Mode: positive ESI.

spec = Spectrum(spectrum_id="F1", precursor=394.2701, precursor_charge="1+", peaks=[(70.0653, 4, "C4H8N+"), (79.0543, 4, "C6H7+"), (84.0808, 5, "C5H10N+"), (86.0602, 9, "C4H8NO+"), (93.0699, 18, "C7H9+"), (98.0600, 44, "C5H8NO+"), (121.1011, 82, "C9H13+"), (124.0756, 33, "C7H10NO+"), (150.0913, 35, "C9H12NO+"), (206.1540, 100, "C13H20NO+"), (207.1583, 6), (209.1287, 9, "C11H17N2O2+"), (235.1438, 14, "C13H19N2O2+"), (291.2062, 18, "C17H27N2O2+"), (376.2598, 36, "C21H34N3O3+ loss of H2O"), (377.2634, 4)])
-> Tentative composition C21H36N3O4+. Observed at 2.8 min.

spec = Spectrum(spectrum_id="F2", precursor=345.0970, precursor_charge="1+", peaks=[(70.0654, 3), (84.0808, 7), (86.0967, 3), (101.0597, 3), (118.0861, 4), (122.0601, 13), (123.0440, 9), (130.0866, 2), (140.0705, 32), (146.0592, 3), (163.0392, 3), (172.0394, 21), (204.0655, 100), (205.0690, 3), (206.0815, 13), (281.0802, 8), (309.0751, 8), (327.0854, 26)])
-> Fragments with one fitting formula: 140.0705 C7H10NO2+, 123.0440 C7H7O2+, 122.0601 C7H8NO+, 84.0808 C5H10N+. Observed at 2.7 min.

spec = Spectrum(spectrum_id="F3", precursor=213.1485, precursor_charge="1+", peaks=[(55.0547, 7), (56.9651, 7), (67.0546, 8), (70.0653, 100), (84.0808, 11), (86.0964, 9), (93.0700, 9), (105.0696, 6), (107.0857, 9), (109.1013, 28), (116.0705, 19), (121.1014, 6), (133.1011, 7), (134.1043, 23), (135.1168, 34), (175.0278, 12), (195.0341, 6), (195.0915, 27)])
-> Fragments with one fitting formula: 135.1168 C10H15+, 121.1014 C9H13+, 109.1013 C8H13+, 107.0857 C8H11+, 93.0700 C7H9+, 67.0546 C5H7+, 55.0547 C4H7+. Observed at 2.7 min.

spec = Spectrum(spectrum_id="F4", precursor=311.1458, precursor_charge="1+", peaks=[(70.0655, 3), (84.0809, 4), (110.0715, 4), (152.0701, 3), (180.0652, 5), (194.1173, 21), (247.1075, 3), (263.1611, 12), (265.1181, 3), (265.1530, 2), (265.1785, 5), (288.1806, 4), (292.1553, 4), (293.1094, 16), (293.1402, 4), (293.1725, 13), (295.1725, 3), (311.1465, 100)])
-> Fragments with one fitting formula: 110.0715 C5H8N3+, 84.0809 C5H10N+, 70.0655 C4H8N+. Often a marker: 110.0715 (histidine immonium), 84.0809 (lysine or pipecolate immonium); isomers are possible. Observed at 2.6 min.

spec = Spectrum(spectrum_id="F5", precursor=212.1645, precursor_charge="1+", peaks=[(55.0548, 5, "C4H7+"), (56.9652, 9), (70.0654, 59, "C4H8N+"), (72.0810, 7, "C4H10N+"), (81.0337, 9, "C5H5O+"), (81.0702, 13, "C6H9+"), (84.0809, 10, "C5H10N+"), (95.0861, 7, "C7H11+"), (97.0651, 12, "C6H9O+"), (100.0758, 13, "C5H10NO+"), (107.0856, 7, "C8H11+"), (116.0704, 8, "C5H10NO2+ loss of C7H12"), (122.0962, 8, "C8H12N+ loss of C4H10O2"), (159.1432, 6), (160.8933, 7), (189.0436, 27), (194.1166, 9), (212.1643, 100, "C12H22NO2+ (precursor)")])
-> Ion formula C12H22NO2+; adduct and structure open. This scan alone may not settle the call. Observed at 2.6 min.
Chance of each structure for C12H18O2 [M+NH4]+: 2-Octanoylfuran, CCCCCCCC(=O)c1ccco1 0.11; not listed 0.89

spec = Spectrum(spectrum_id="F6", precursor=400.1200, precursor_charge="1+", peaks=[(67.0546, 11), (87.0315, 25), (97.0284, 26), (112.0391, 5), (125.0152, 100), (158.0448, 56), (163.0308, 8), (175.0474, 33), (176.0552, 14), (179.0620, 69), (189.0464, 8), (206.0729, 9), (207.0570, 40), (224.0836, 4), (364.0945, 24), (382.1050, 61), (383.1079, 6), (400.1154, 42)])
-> Tentative composition C15H23NNaO10+. Another ion of the same compound would help confirm this. Observed at 2.6 min.

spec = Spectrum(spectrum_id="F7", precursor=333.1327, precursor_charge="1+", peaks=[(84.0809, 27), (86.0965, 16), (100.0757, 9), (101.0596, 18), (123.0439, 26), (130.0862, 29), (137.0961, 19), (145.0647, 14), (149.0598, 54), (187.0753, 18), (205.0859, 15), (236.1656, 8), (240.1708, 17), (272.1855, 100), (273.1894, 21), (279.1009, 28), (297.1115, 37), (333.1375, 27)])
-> Losses from the precursor: 2 H2O to 297.1115, 3 H2O to 279.1009, C6H10O4 to 187.0753. Fragments with one fitting formula: 137.0961 C9H13O+, 130.0862 C6H12NO2+, 123.0439 C7H7O2+, 101.0596 C5H9O2+, 100.0757 C5H10NO+, 86.0965 C5H12N+, 84.0809 C5H10N+. Often a marker: 86.0965 (leucine or isoleucine immonium), 84.0809 (lysine or pipecolate immonium); isomers are possible. Observed at 2.7 min.

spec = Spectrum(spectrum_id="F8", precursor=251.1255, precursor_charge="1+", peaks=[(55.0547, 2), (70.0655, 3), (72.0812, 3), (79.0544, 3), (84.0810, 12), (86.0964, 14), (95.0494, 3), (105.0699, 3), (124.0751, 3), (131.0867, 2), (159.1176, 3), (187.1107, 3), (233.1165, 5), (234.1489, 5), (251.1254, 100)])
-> Losses from the precursor: CH2O2 + H2O to 187.1107. Fragments with one fitting formula: 95.0494 C6H7O+, 86.0964 C5H12N+, 84.0810 C5H10N+, 79.0544 C6H7+, 72.0812 C4H10N+, 70.0655 C4H8N+, 55.0547 C4H7+. Often a marker: 86.0964 (leucine or isoleucine immonium), 84.0810 (lysine or pipecolate immonium), 70.0655 (proline immonium); isomers are possible. Observed at 2.6 min.

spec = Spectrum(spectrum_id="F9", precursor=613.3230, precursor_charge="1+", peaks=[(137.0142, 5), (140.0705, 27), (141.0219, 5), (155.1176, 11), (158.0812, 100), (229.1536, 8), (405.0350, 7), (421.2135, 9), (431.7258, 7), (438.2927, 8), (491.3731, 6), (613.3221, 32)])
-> Fragments with one fitting formula: 158.0812 C7H12NO3+, 155.1176 C8H15N2O+, 140.0705 C7H10NO2+. Observed at 2.6 min.

spec = Spectrum(spectrum_id="F10", precursor=493.2808, precursor_charge="1+", peaks=[(84.0809, 11, "C5H10N+"), (98.0965, 19, "C6H12N+"), (100.0756, 11, "C5H10NO+"), (112.1119, 16, "C7H14N+"), (119.0491, 13, "C8H7O+"), (120.0569, 8, "C8H8O+•"), (129.1386, 14, "C7H17N2+"), (155.1179, 38, "C8H15N2O+"), (198.1596, 5, "C10H20N3O+"), (212.1754, 10, "C11H22N3O+"), (229.2022, 17, "C11H25N4O+"), (251.0702, 24, "C16H11O3+"), (265.0856, 47, "C17H13O3+"), (322.1428, 8, "C20H20NO3+"), (450.2362, 6), (464.2545, 13, "C27H34N3O4+ loss of CH3N"), (476.2541, 7, "C28H34N3O4+ loss of NH3"), (493.2809, 100, "C28H37N4O4+ (precursor)")])
-> [M+H]+ of C28H36N4O4; a weak lead is O=C1C2c3cc(ccc3OC2c2ccc(O)cc2)C2CC(O)=NCCCN1CCCCNCCCN2 or something close to it. Observed at 2.6 min.
Chance of each structure for C28H36N4O4 [M+H]+: O=C1C2c3cc(ccc3OC2c2ccc(O)cc2)C2CC(O)=NCCCN1CCCCNCCCN2 0.37; O=C1CC2NCCCNCCCCN(CCCN1)C(=O)C=Cc1ccc(O)c(c1)Oc1ccc2cc1 0.06; O=C1CC2NCCCCNCCCN(CCCN1)C(=O)C1c3cc2ccc3OC1c1ccc(O)cc1 0.04; O=C1CC2NCCCNCCCCN(CCCN1)C(=O)C1c3c(cccc32)OC1c1ccc(O)cc1 0.04; not listed 0.49

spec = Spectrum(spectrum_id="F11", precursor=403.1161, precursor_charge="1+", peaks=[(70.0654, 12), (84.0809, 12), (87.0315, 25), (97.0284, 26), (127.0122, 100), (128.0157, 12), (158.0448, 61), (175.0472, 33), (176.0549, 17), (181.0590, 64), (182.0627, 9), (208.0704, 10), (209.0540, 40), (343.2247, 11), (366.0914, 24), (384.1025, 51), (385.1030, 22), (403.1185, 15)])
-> Fragments with one fitting formula: 158.0448 C6H8NO4+, 97.0284 C5H5O2+, 84.0809 C5H10N+, 70.0654 C4H8N+. Observed at 2.6 min.

spec = Spectrum(spectrum_id="F12", precursor=360.2000, precursor_charge="1+", peaks=[(70.0653, 23, "C4H8N+"), (84.0809, 20, "C5H10N+"), (86.0962, 19, "C5H12N+"), (101.0596, 8, "C5H9O2+"), (110.0707, 5), (116.0708, 5, "C5H10NO2+"), (126.0918, 6, "C7H12NO+"), (128.0706, 100, "C6H10NO2+"), (137.8299, 5), (156.0654, 64, "C7H10NO3+"), (174.0764, 67, "C7H12NO4+"), (184.1683, 5), (214.1811, 6, "C12H24NO2+"), (263.2758, 5), (295.2017, 8), (313.2097, 5), (342.2279, 10), (360.1993, 19, "C17H30NO7+ (precursor)")])
-> C17H30NO7+; most likely C17H29NO7 as [M+H]+. No structure assigned. Observed at 2.7 min.

spec = Spectrum(spectrum_id="F13", precursor=370.2342, precursor_charge="1+", peaks=[(58.0655, 4, "C3H8N+"), (69.0338, 3, "C4H5O+"), (70.0655, 7, "C4H8N+"), (84.0808, 24, "C5H10N+"), (85.0850, 3), (86.0967, 6, "C5H12N+"), (88.1126, 3, "C5H14N+"), (110.0711, 43, "C5H8N3+"), (112.0868, 5, "C5H10N3+"), (116.0708, 4, "C5H10NO2+"), (130.0867, 5, "C6H12NO2+"), (146.0597, 4, "C9H8NO+"), (148.9124, 3), (156.0770, 16, "C6H10N3O2+"), (324.2278, 14, "C17H30N3O3+ loss of CH2O2"), (353.2081, 7, "C18H29N2O5+ loss of NH3"), (370.2333, 100, "C18H32N3O5+ (precursor)")])
-> Tentative composition C18H32N3O5+. Observed at 2.6 min.

spec = Spectrum(spectrum_id="F14", precursor=432.2802, precursor_charge="1+", peaks=[(87.0442, 5, "C4H7O2+"), (89.0597, 100, "C4H9O2+ (*CCOCCO)"), (133.0858, 62, "C6H13O3+ (*CCOCCOCCO)"), (177.1121, 16, "C8H17O4+ (*CCOCCOCCOCCO)"), (221.1386, 2), (415.2539, 10, "C18H39O10+ loss of NH3")])
-> [M+NH4]+ of C18H38O10, probably Nonaethylene glycol, OCCOCCOCCOCCOCCOCCOCCOCCOCCO. Class: Organooxygen compounds. Observed at 2.6 min.
Chance of each structure for C18H38O10 [M+NH4]+: Nonaethylene glycol, OCCOCCOCCOCCOCCOCCOCCOCCOCCO 0.88; not listed 0.12

spec = Spectrum(spectrum_id="F15", precursor=170.1176, precursor_charge="1+", peaks=[(55.0546, 11, "C4H7+"), (55.9348, 6), (72.0445, 14, "C3H6NO+ loss of C6H10O"), (82.0652, 6, "C5H8N+ loss of C4H8O2"), (88.9685, 14), (89.0708, 22), (93.0700, 11, "C7H9+ loss of C2H7NO2"), (95.0855, 31, "C7H11+ loss of C2H5NO2"), (96.0807, 6, "C6H10N+ loss of C3H6O2"), (97.1012, 10, "C7H13+ loss of C2H3NO2"), (110.0601, 38, "C6H8NO+ loss of C3H8O"), (110.0964, 26, "C7H12N+ loss of C2H4O2"), (128.9507, 94), (138.0912, 100, "C8H12NO+ loss of CH4O"), (140.1068, 16, "C8H14NO+ loss of CH2O"), (146.9614, 61), (152.0703, 6), (170.1178, 45, "C9H16NO2+ (precursor)")])
-> C9H16NO2+; most likely C9H15NO2 as [M+H]+. No structure assigned. Observed at 2.6 min.

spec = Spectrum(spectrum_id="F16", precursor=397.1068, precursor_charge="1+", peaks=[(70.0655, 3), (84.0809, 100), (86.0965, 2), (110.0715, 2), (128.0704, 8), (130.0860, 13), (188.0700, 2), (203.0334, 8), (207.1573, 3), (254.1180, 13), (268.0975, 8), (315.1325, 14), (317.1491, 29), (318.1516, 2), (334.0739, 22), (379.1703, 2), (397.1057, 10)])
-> Fragments with one fitting formula: 130.0860 C6H12NO2+, 128.0704 C6H10NO2+, 84.0809 C5H10N+. Often a marker: 84.0809 (lysine or pipecolate immonium); isomers are possible. Candidate ion formulas, none certain: C17H21N2O7S+ 0.27. Observed at 2.8 min.

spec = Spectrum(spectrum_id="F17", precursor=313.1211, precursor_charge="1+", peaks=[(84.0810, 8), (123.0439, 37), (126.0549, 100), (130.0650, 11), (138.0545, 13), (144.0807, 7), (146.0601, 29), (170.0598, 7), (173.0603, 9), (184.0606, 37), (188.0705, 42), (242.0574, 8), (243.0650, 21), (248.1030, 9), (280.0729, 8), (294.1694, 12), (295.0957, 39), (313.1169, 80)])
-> Fragments with one fitting formula: 144.0807 C10H10N+, 130.0650 C9H8N+, 126.0549 C6H8NO2+, 123.0439 C7H7O2+, 84.0810 C5H10N+. Observed at 2.8 min.

spec = Spectrum(spectrum_id="F18", precursor=258.2063, precursor_charge="1+", peaks=[(70.0655, 4, "C4H8N+"), (81.0699, 2, "C6H9+"), (84.0811, 3, "C5H10N+"), (86.0965, 10, "C5H12N+"), (87.0441, 8, "C4H7O2+"), (95.0856, 2, "C7H11+"), (144.1019, 1), (155.0828, 1), (222.1643, 1), (222.1851, 7, "C14H24NO+ loss of 2 H2O"), (240.1709, 19), (240.1961, 38, "C14H26NO2+ loss of H2O"), (241.1996, 2), (258.2066, 100, "C14H28NO3+ (precursor)")])
-> C14H28NO3+; most likely C14H27NO3 as [M+H]+. No structure assigned. Observed at 2.7 min.
Chance of each structure for C14H27NO3 [M+H]+: CC1NC(CCCCCCCC(=O)O)CCC1O 0.13; not listed 0.87

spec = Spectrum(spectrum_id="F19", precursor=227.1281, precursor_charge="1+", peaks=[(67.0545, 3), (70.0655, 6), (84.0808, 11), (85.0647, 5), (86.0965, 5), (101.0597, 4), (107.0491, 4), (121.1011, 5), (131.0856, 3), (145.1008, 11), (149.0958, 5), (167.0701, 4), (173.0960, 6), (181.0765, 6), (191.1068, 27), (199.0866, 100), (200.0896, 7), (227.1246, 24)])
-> Losses from the precursor: 2 H2O to 191.1068. Fragments with one fitting formula: 121.1011 C9H13+, 85.0647 C5H9O+, 84.0808 C5H10N+, 70.0655 C4H8N+. Observed at 2.6 min.

spec = Spectrum(spectrum_id="F20", precursor=355.2228, precursor_charge="1+", peaks=[(70.0654, 3), (82.0652, 74, "C5H8N+"), (84.0808, 100, "C5H10N+"), (86.0965, 2), (98.0599, 11, "C5H8NO+"), (130.0653, 3), (130.0862, 24, "C6H12NO2+"), (150.0552, 3), (208.1333, 11, "C12H18NO2+"), (210.1482, 10, "C12H20NO2+"), (240.1600, 2), (274.1791, 10, "C17H24NO2+ loss of CH7NO3"), (291.2066, 25, "C17H27N2O2+ loss of CH2O2 + H2O"), (309.0903, 2), (309.2166, 38, "C17H29N2O3+ loss of CH2O2"), (310.2201, 2), (337.2125, 3), (355.2225, 77, "C18H31N2O5+ (precursor)")])
-> Tentative composition C18H31N2O5+. This scan alone may not settle the call. Observed at 2.6 min.

spec = Spectrum(spectrum_id="F21", precursor=346.2229, precursor_charge="1+", peaks=[(81.0700, 6, "C6H9+"), (84.0810, 11, "C5H10N+"), (95.0854, 10, "C7H11+"), (100.0757, 15, "C5H10NO+"), (101.0599, 14, "C5H9O2+"), (112.0757, 35, "C6H10NO+"), (122.0600, 5, "C7H8NO+"), (140.0704, 49, "C7H10NO2+"), (172.0391, 12), (184.1335, 13, "C10H18NO2+"), (204.0660, 40), (205.0695, 23), (249.1096, 70), (266.1739, 20), (284.1845, 5, "C15H26NO4+ loss of C2H6O2"), (302.1956, 100, "C15H28NO5+ loss of C2H4O"), (328.2111, 55, "C17H30NO5+ loss of H2O"), (346.2214, 18, "C17H32NO6+ (precursor)")])
-> Tentative composition C17H32NO6+. This scan alone may not settle the call. Observed at 2.6 min.

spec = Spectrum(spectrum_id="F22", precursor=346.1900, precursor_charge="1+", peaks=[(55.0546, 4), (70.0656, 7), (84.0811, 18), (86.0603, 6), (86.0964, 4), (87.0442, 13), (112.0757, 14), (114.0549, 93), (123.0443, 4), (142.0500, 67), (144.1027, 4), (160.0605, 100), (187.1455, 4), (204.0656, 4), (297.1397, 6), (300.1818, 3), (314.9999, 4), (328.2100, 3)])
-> Fragments with one fitting formula: 142.0500 C6H8NO3+, 114.0549 C5H8NO2+, 112.0757 C6H10NO+, 87.0442 C4H7O2+, 86.0603 C4H8NO+, 84.0811 C5H10N+, 70.0656 C4H8N+. Often a marker: 84.0811 (lysine or pipecolate immonium); isomers are possible. Observed at 2.6 min.

spec = Spectrum(spectrum_id="F23", precursor=376.2596, precursor_charge="1+", peaks=[(70.0655, 3), (84.0810, 4), (86.0601, 10, "C4H8NO+"), (93.0699, 24, "C7H9+"), (98.0600, 48, "C5H8NO+"), (121.1011, 79, "C9H13+"), (122.1045, 3), (124.0757, 32, "C7H10NO+"), (150.0914, 34, "C9H12NO+"), (206.1539, 100, "C13H20NO+"), (207.1571, 5), (209.1280, 7, "C11H17N2O2+"), (235.1438, 10, "C13H19N2O2+"), (291.2052, 10), (376.2598, 17, "C21H34N3O3+ (precursor)")])
-> Tentative composition C21H34N3O3+. Another ion of the same compound would help confirm this. Observed at 2.8 min.

spec = Spectrum(spectrum_id="F24", precursor=332.2059, precursor_charge="1+", peaks=[(81.0698, 3), (83.0492, 8, "C5H7O+"), (84.0809, 34, "C5H10N+"), (85.0283, 3), (86.0966, 9, "C5H12N+"), (100.0756, 3), (101.0598, 8, "C5H9O2+"), (111.0440, 6, "C6H7O2+"), (112.0756, 36, "C6H10NO+"), (128.0708, 3), (130.0863, 100, "C6H12NO2+"), (137.0962, 7, "C9H13O+"), (149.0599, 3), (173.1287, 6), (190.0499, 3), (272.1140, 2), (272.1855, 23, "C14H26NO4+ loss of C2H4O2"), (332.2058, 29, "C16H30NO6+ (precursor)")])
-> Tentative composition C16H30NO6+. This scan alone may not settle the call. Observed at 2.7 min.

spec = Spectrum(spectrum_id="F25", precursor=324.1779, precursor_charge="1+", peaks=[(55.0545, 3, "C4H7+"), (70.0653, 3, "C4H8N+"), (84.0810, 10, "C5H10N+"), (101.0596, 8, "C5H9O2+"), (107.0491, 2, "C7H7O+"), (120.0811, 2, "C8H10N+"), (166.0863, 3, "C9H12NO2+"), (181.0970, 7), (189.0915, 2, "C12H13O2+"), (189.1273, 2, "C13H17O+"), (206.1175, 8, "C12H16NO2+"), (207.0993, 2, "C10H16NaO3+"), (209.1176, 2, "C12H17O3+"), (224.1274, 10, "C12H18NO3+"), (225.1118, 3, "C12H17O4+ loss of C3H10NNaO"), (239.0950, 2), (306.1676, 8, "C15H25NNaO4+ loss of H2O"), (324.1785, 100, "C15H27NNaO5+ (precursor)")])
-> Tentative composition C15H27NNaO5+. This scan alone may not settle the call. Observed at 2.7 min.

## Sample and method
Organism or sample type: Mus musculus
Mass spectrometer: Q Exactive
Study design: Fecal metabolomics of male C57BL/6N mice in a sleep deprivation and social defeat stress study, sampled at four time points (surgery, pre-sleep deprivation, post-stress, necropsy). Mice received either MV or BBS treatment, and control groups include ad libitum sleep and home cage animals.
Strain: C57BL/6N
Sleep: ad libitum
Treatment: BBS (control)
Material: stool
Extract: methanol-water (1:1)
Time: surgery
Latitude and longitude as deposited: 42.06 N, 87.67 W
Method: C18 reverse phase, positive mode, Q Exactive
Study: ONR Primary - Stool
Tags: sleep, GNPS, ONR, Stool, Metabolomics
